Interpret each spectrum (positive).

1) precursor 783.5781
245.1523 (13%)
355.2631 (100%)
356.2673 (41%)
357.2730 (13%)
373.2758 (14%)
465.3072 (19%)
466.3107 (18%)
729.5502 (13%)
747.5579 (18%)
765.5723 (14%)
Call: [M+H]+ of C48H78O8; a weak lead is CC(CCC(=O)O)C1CCC2C3C(O)CC4CC(OC(=O)CCC(C)C5CCC6C7C(O)CC8CC(O)CCC8(C)C7CC(O)C56C)CCC4(C)C3CCC12C or something close to it. This scan alone may not settle the call. Eluted at 9.5 min.
Candidates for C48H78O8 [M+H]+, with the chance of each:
- CC(CCC(=O)O)C1CCC2C3C(O)CC4CC(OC(=O)CCC(C)C5CCC6C7C(O)CC8CC(O)CCC8(C)C7CC(O)C56C)CCC4(C)C3CCC12C, p=0.31
- CC(CCC(=O)OC1CCC2(C)C(C1)CC(O)C1C2CC(O)C2(C)C(C(C)CCC(=O)O)CCC12)C1CCC2C3CCC4CC(O)CCC4(C)C3CC(O)C12C, p=0.08
- CC(CCC(=O)OC1CCC2(C)C(C1)CC(O)C1C2CC(O)C2(C)C(C(C)CCC(=O)O)CCC12)C1CCC2C3C(O)CC4CC(O)CCC4(C)C3CCC12C, p=0.05
- something else, p=0.56
Fragment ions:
- 747.5579 = C48H75O6+ loss of 2 H2O
- 355.2631 = C24H35O2+
- 245.1523 = C16H21O2+

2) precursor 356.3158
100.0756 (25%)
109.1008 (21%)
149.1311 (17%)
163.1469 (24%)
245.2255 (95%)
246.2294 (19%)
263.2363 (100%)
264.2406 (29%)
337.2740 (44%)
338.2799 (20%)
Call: Ion C21H42NO3+, likely [M+H]+ of C21H41NO3; structure open. Eluted at 8.9 min.
Fragment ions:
- 263.2363 = C18H31O+ loss of C3H11NO2
- 245.2255 = C18H29+ loss of C3H13NO3
- 163.1469 = C12H19+ loss of C9H23NO3
- 109.1008 = C8H13+
- 100.0756 = C5H10NO+

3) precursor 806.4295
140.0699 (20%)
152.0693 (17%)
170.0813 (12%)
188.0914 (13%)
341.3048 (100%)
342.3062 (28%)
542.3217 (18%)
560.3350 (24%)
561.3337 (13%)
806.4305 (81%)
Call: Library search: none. Formula: undetermined. Low-mass fragments fit 170.0813 C8H12NO3+. Eluted at 7.1 min.

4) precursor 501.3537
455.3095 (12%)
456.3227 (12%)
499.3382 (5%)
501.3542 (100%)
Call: Ion formula probably C29H50NaO5+. This ion alone may not settle the call. Eluted at 7.3 min.

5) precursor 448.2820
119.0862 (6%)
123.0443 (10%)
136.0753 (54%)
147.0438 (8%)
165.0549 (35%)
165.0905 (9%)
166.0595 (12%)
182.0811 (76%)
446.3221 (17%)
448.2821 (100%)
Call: Likely the lipid FA 18:3 amide of phenylalanine (C27H39NO3, [M+Na]+). This ion alone may not settle the call. Eluted at 8.9 min.
Fragment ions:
- 448.2821 = C27H39NNaO3+ (precursor)
- 182.0811 = C9H12NO3+
- 165.0905 = C10H13O2+
- 165.0549 = C9H9O3+
- 147.0438 = C9H7O2+
- 136.0753 = C8H10NO+
- 123.0443 = C7H7O2+
- 119.0862 = C9H11+

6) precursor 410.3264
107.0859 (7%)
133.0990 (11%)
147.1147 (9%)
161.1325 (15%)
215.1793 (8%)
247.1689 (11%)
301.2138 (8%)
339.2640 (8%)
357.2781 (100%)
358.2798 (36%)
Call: Likely ChenoDeoxyCholic acid, CC(CCC(=O)O)C1CCC2C3C(O)CC4CC(O)CCC4(C)C3CCC12C or a close isomer (C24H40O4, [M+NH4]+). Class: Steroids and steroid derivatives. This scan alone may not settle the call. Eluted at 6.0 min.
Candidates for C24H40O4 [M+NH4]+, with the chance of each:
- Deoxycholic acid, CC(CCC(=O)O)C1CCC2C3CCC4CC(O)CCC4(C)C3CC(O)C12C, p=0.30
- ChenoDeoxyCholic acid, CC(CCC(=O)O)C1CCC2C3C(O)CC4CC(O)CCC4(C)C3CCC12C, p=0.08
- Hyodeoxycholic acid, CC(CCC(=O)O)C1CCC2C3CC(O)C4CC(O)CCC4(C)C3CCC12C, p=0.08
- CC(CCC(=O)O)C1CCC2C3CCC4CC(O)CCC4(C)C3C(O)CC12C, p=0.04
- something else, p=0.50
Fragment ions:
- 357.2781 = C24H37O2+ loss of 2 H2O + NH3
- 215.1793 = C16H23+ loss of C8H21NO4
- 161.1325 = C12H17+
- 107.0859 = C8H11+

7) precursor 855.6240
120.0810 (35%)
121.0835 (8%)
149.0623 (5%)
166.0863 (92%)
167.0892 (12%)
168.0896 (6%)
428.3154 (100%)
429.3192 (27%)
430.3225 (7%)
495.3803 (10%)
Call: Ion C54H83N2O6+, likely [2M+H]+ of C27H41NO3; structure open. This ion alone may not settle the call. Eluted at 9.4 min.
Fragment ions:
- 428.3154 = C27H42NO3+
- 166.0863 = C9H12NO2+
- 120.0810 = C8H10N+

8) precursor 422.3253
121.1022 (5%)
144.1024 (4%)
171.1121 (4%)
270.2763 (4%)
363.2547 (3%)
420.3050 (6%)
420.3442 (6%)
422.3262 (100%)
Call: Ion formula probably C25H44NO4+. This scan alone may not settle the call. Eluted at 6.6 min.

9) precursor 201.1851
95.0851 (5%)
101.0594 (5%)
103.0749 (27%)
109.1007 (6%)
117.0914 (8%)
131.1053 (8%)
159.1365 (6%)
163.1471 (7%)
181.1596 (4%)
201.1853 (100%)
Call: Ion C12H25O2+, likely [M+H]+ of C12H24O2; structure open. Class: Fatty Acyls. This scan alone may not settle the call. Eluted at 7.7 min.
Candidates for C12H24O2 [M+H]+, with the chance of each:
- Dodecanoic acid, CCCCCCCCCCCC(=O)O, p=0.32
- something else, p=0.68
Fragment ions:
- 201.1853 = C12H25O2+ (precursor)
- 117.0914 = C6H13O2+ loss of C6H12
- 109.1007 = C8H13+ loss of C4H12O2
- 103.0749 = C5H11O2+ loss of C7H14
- 101.0594 = C5H9O2+ loss of C7H16
- 95.0851 = C7H11+ loss of C5H14O2

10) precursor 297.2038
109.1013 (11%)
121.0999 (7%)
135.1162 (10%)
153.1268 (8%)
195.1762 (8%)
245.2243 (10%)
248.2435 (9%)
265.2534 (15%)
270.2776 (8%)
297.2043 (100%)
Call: Ion formula C15H30NaO4+; adduct and structure open. This ion alone may not settle the call. Eluted at 6.8 min.

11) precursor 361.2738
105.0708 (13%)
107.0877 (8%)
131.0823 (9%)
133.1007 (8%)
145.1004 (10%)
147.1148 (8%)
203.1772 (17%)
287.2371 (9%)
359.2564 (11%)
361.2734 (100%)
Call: Ion C23H37O3+, likely [M+H]+ of C23H36O3; structure open. Eluted at 8.7 min.

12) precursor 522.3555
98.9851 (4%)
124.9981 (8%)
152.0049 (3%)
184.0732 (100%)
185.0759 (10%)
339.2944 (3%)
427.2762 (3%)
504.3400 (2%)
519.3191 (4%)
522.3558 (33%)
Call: Ion formula C26H53NO7P+; adduct and structure open. Class: Glycerophospholipids. This scan alone may not settle the call. Eluted at 7.0 min.
Fragment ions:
- 522.3558 = C26H53NO7P+ (precursor)
- 184.0732 = C5H15NO4P+

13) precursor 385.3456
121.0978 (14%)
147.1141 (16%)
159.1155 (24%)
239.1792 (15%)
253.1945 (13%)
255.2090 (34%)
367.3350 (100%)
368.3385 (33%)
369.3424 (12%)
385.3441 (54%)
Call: Ion formula C27H45O+; adduct and structure open. Eluted at 7.7 min.

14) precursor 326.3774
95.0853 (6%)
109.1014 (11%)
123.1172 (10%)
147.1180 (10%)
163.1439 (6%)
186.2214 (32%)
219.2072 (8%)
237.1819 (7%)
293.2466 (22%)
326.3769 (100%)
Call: [M]+ of C22H48N; a weak lead is Didecyl-dimethylammonium, CCCCCCCCCC[N+](C)(C)CCCCCCCCCC or something close to it. Eluted at 8.4 min.

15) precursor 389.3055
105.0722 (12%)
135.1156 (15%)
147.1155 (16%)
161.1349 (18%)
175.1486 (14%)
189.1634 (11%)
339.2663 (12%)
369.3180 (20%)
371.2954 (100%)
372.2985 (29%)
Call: Ion formula C25H41O3+; adduct and structure open. Class: Steroids and steroid derivatives. This scan alone may not settle the call. Eluted at 7.6 min.
Candidates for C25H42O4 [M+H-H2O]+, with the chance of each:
- Methyl Deoxycholate, COC(=O)CCC(C)C1CCC2C3CCC4CC(O)CCC4(C)C3CC(O)C12C, p=0.20
- COC1CCC2(C)C(CCC3C2CC(O)C2(C)C(C(C)CCC(=O)O)CCC32)C1, p=0.03
- something else, p=0.77
Fragment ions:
- 371.2954 = C25H39O2+ loss of H2O
- 339.2663 = C24H35O+ loss of CH6O2
- 189.1634 = C14H21+
- 175.1486 = C13H19+
- 135.1156 = C10H15+

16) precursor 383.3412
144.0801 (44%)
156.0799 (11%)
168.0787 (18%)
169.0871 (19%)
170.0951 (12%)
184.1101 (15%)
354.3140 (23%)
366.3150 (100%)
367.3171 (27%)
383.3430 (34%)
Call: Ion C26H43N2+, likely [M+H]+ of C26H42N2; structure open. Eluted at 8.3 min.
Candidates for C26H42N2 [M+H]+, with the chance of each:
- 1-pentadecyl-2,3,4,9-tetrahydro-1H-pyrido[3,4-b]indole, CCCCCCCCCCCCCCCC1NCCc2c1[nH]c1ccccc21, p=0.50
- something else, p=0.50
Fragment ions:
- 383.3430 = C26H43N2+ (precursor)
- 366.3150 = C26H40N+ loss of NH3
- 354.3140 = C25H40N+ loss of CH3N
- 156.0799 = C11H10N+
- 144.0801 = C10H10N+

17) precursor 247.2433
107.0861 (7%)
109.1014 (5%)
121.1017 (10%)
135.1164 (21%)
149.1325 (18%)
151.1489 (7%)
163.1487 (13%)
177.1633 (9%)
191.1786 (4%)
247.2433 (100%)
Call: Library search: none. Candidate ion formulas, none certain: C18H31+ (score 0.51, explains 68%). Assuming C18H31+: fragments: 191.1786 C14H23+, 177.1633 C13H21+, 163.1487 C12H19+, 149.1325 C11H17+, 135.1164 C10H15+, 121.1017 C9H13+, 109.1014 C8H13+, 107.0861 C8H11+. Eluted at 9.6 min.

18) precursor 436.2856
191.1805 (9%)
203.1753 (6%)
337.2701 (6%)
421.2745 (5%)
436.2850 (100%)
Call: Ion formula probably C23H43NNaO3S+. This scan alone may not settle the call. Eluted at 9.6 min.

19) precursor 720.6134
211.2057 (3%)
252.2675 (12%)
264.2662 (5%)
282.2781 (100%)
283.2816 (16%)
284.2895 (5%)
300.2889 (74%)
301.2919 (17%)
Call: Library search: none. Candidate ion formulas, none certain: C44H82NO6+ (score 0.81, explains 66%). Assuming C44H82NO6+: fragments: 300.2889 C18H38NO2+, 282.2781 C18H36NO+, 252.2675 C17H34N+. Eluted at 6.1 min.

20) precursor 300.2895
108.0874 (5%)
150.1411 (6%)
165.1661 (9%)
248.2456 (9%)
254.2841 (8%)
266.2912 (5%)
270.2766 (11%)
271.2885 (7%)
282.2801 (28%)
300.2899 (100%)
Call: Tentatively the lipid SPB 18:1;O2 (C18H37NO2, [M+H]+). Eluted at 6.7 min.

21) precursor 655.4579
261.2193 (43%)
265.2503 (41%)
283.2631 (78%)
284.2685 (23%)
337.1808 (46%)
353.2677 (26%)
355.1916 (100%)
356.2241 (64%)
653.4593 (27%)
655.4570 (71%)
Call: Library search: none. Formula: undetermined. Eluted at 8.1 min.

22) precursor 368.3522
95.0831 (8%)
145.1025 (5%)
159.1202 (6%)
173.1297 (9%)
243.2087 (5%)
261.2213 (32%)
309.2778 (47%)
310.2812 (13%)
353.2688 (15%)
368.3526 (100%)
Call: Tentatively the lipid FA 18:1 ester of choline (C23H46NO2, [M]+). Eluted at 8.2 min.

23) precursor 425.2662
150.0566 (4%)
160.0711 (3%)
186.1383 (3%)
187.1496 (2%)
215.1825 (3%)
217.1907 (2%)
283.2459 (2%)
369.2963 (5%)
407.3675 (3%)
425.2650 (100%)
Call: Ion formula probably C25H38NaO4+. This scan alone may not settle the call. Eluted at 8.5 min.

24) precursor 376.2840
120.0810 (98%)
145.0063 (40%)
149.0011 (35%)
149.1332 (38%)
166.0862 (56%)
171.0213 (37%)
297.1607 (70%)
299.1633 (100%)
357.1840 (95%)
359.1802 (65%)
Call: Ion formula probably C23H38NO3+. Eluted at 9.0 min.

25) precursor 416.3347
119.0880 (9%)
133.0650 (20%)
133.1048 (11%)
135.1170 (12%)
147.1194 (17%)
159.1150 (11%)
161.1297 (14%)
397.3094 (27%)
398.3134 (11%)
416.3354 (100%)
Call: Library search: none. Formula: undetermined. Low-mass fragments fit 135.1170 C10H15+. Eluted at 6.3 min.

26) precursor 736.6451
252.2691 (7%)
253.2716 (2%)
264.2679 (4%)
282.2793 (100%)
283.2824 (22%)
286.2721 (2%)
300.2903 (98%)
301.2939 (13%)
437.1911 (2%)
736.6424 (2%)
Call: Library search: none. Candidate ion formulas, none certain: C45H86NO6+ (score 0.77, explains 59%). If right, neutral C45H82O6, [M+NH4]+. Assuming C45H86NO6+: fragment formulas: 300.2903 C18H38NO2+, 282.2793 C18H36NO+, 264.2679 C18H34N+, 252.2691 C17H34N+. Eluted at 6.1 min.

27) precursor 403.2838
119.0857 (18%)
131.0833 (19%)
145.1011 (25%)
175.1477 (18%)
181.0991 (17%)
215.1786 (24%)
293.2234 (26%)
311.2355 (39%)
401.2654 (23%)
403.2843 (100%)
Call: Ion formula C25H39O4+; adduct and structure open. Eluted at 8.5 min.

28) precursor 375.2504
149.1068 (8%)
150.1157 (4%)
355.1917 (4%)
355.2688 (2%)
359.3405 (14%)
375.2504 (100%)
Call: Ion formula probably C21H36NaO4+. This scan alone may not settle the call. Eluted at 8.2 min.

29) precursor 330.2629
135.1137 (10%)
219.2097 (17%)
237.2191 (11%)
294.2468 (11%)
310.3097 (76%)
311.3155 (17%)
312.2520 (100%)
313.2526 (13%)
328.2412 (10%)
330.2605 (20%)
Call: Ion formula probably C18H36NO4+. This scan alone may not settle the call. Eluted at 7.3 min.

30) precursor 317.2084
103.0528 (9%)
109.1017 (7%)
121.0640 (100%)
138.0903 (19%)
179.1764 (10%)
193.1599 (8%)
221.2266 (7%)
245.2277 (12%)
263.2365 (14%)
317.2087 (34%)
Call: Ion C18H30NaO3+, likely [M+Na]+ of C18H30O3; structure open. This ion alone may not settle the call. Eluted at 7.5 min.
Fragment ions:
- 317.2087 = C18H30NaO3+ (precursor)
- 221.2266 = C16H29+ loss of C2HNaO3
- 121.0640 = C8H9O+ loss of C10H21NaO2
- 109.1017 = C8H13+

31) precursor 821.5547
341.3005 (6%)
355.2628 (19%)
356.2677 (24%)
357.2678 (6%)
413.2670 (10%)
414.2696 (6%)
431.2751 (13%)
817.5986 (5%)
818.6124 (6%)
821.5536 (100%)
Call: Ion formula probably C48H78NaO9+. Eluted at 7.4 min.
Candidates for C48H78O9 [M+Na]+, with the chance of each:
- CC(CCC(=O)OC1CCC2(C)C(C1)CC(O)C1C2CC(O)C2(C)C(C(C)CCC(=O)O)CCC12)C1CCC2C3C(O)CC4CC(O)CCC4(C)C3CC(O)C12C, p=0.16
- CC(CCC(=O)OC(=O)CCC(C)C1CCC2C3C(O)CC4CC(O)CCC4(C)C3CC(O)C12C)C1CCC2C3C(O)CC4CC(O)CCC4(C)C3CC(O)C12C, p=0.16
- something else, p=0.68
Fragment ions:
- 821.5536 = C48H78NaO9+ (precursor)
- 431.2751 = C24H40NaO5+
- 356.2677 = C22H37NaO2+•
- 355.2628 = C24H35O2+

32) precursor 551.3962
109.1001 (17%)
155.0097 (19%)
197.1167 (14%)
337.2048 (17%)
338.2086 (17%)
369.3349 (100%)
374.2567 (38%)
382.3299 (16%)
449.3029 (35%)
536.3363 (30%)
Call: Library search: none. Formula: undetermined. Low-mass fragments fit 109.1001 C8H13+. Eluted at 8.7 min.

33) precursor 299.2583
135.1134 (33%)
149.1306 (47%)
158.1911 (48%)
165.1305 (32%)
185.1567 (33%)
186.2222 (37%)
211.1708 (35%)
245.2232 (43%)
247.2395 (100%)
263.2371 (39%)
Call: Ion C18H35O3+, likely [M+H]+ of C18H34O3; structure open. Eluted at 7.5 min.

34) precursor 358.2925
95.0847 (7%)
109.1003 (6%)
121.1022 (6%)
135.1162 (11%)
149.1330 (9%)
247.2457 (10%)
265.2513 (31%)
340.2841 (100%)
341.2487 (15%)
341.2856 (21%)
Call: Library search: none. Formula: undetermined. Low-mass fragments fit 149.1330 C11H17+, 135.1162 C10H15+, 109.1003 C8H13+, 95.0847 C7H11+. Eluted at 6.9 min.

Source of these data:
Sample origin: Homo sapiens
Instrument: maXis
Study design: Fecal samples from people with cystic fibrosis were profiled by LC-MS for GNPS analysis.
Clinical group: cystic fibrosis
Material: feces
Title: CF Fecal study
Tags: cystic fibrosis, fecal
Repository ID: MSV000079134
